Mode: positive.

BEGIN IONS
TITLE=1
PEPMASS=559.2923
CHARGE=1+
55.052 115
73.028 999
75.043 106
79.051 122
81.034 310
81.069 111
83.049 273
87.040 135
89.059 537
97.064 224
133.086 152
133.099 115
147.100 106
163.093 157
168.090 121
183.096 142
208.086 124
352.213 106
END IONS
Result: No annotation. Retention time: 602 s.

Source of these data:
Organism: Mus musculus
Acquired on: 6545 Q-TOF LC/MS
Latitude and longitude as deposited: 40.00 N, 83.02 W
Extract: chloroform-methanol-water (1:3:1)
Treatment: IL-4 engineered extracellular vesicles
Health: ARDS (acute respiratory distress syndrome)
Material: bronchoalveolar lavage fluid
Study: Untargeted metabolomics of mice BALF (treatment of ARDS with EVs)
